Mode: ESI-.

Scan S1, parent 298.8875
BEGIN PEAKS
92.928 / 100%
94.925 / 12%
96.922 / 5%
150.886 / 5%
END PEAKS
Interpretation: Likely inorganic or metal-containing ion. RT = 0.7 min CE 35.

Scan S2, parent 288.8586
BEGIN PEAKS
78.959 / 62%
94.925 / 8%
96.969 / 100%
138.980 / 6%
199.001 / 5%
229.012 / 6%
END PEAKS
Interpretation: Likely inorganic or metal-containing ion. The spectrum may be mixed. RT = 0.7 min CE 35.

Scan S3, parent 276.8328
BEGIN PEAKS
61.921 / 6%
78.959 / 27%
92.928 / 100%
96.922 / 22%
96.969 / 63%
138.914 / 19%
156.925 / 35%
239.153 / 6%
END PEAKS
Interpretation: Likely inorganic or metal-containing ion. RT = 0.7 min CE 35.

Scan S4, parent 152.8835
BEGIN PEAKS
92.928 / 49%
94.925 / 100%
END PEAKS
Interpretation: Likely inorganic or metal-containing ion. This scan alone may not settle the call. RT = 0.7 min CE 35.

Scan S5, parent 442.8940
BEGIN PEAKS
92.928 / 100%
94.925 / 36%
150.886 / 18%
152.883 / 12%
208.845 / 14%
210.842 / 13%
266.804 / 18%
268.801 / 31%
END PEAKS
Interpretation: Likely inorganic or metal-containing ion. The spectrum may be mixed. RT = 0.7 min CE 35.

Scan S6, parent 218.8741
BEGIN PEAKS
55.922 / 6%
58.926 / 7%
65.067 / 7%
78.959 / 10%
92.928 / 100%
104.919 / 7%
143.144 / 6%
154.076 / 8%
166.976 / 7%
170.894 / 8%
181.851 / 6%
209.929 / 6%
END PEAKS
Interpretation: Likely inorganic or metal-containing ion. RT = 0.7 min CE 35.

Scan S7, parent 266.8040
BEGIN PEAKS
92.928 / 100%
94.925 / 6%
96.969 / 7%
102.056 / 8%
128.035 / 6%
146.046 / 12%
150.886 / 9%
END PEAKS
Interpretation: Formula: undetermined. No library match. RT = 0.7 min CE 35.

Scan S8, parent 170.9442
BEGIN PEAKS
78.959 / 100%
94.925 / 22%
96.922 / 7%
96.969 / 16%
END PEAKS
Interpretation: Likely inorganic or metal-containing ion. RT = 0.7 min CE 35.

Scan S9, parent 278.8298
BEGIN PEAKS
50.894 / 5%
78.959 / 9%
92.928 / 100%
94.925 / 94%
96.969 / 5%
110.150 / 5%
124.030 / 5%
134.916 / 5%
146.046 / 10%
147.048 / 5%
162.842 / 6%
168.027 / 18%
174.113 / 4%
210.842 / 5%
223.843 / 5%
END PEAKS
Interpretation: Likely inorganic or metal-containing ion. RT = 0.7 min CE 35.

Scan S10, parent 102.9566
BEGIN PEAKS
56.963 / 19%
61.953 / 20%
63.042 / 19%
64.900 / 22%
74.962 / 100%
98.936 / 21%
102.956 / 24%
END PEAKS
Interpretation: Likely inorganic or metal-containing ion. RT = 0.7 min CE 35.

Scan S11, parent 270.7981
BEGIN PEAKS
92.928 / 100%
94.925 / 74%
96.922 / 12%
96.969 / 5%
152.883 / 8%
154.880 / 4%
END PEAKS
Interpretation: Likely inorganic or metal-containing ion. RT = 0.7 min CE 35.

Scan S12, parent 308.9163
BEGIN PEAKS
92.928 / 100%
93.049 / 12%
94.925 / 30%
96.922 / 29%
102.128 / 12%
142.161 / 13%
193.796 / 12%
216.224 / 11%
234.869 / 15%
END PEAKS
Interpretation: Likely inorganic or metal-containing ion. This scan alone may not settle the call. The spectrum may be mixed. RT = 0.7 min CE 35.

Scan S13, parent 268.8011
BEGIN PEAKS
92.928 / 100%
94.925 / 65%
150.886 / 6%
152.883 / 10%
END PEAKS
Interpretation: Likely inorganic or metal-containing ion. RT = 0.7 min CE 35.

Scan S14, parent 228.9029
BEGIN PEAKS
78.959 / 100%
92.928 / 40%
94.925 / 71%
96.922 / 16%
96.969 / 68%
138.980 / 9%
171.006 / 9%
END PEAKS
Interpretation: Likely inorganic or metal-containing ion. RT = 0.7 min CE 35.

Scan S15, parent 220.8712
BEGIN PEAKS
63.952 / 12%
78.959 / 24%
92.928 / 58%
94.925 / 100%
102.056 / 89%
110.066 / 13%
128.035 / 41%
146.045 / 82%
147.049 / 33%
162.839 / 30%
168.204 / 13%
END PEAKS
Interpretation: Likely inorganic or metal-containing ion. This scan alone may not settle the call. RT = 0.7 min CE 35.

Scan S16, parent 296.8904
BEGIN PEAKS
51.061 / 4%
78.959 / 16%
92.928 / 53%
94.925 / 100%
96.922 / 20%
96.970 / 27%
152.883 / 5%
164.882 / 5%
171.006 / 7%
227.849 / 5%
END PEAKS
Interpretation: Likely inorganic or metal-containing ion. RT = 0.7 min CE 35.

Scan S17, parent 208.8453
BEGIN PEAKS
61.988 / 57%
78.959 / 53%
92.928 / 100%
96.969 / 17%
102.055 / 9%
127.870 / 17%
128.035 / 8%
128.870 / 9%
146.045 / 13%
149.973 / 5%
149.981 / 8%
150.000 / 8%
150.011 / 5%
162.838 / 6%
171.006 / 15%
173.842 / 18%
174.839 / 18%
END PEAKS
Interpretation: Likely inorganic or metal-containing ion. RT = 0.7 min CE 35.

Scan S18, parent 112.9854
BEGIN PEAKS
51.084 / 6%
51.562 / 6%
52.581 / 5%
53.665 / 6%
58.455 / 6%
68.995 / 100% = CF3- (CO2 lost)
69.083 / 6%
73.654 / 5%
76.497 / 7%
82.185 / 6%
END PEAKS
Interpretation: Ion C2F3O2-, likely [M-H]- of C2HF3O2; structure open. This scan alone may not settle the call. The spectrum may be mixed. RT = 0.7 min CE 35.
Possible structures for C2HF3O2 [M-H]- (probability): Trifluoroacetic acid, O=C(O)C(F)(F)F: 0.27; 2,2-difluoro-2-hydroxyacetyl fluoride, O=C(F)C(O)(F)F: 0.08; other: 0.65

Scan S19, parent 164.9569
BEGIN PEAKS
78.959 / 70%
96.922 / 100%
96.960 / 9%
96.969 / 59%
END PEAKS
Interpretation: Likely inorganic or metal-containing ion. RT = 0.7 min CE 35.

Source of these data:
Sample origin: Vibrio cholerae
Acquired on: Thermo Fusion Orbitrap
Strain: N16961 background
Method: rp neg
Material: bacterial cells
Sample: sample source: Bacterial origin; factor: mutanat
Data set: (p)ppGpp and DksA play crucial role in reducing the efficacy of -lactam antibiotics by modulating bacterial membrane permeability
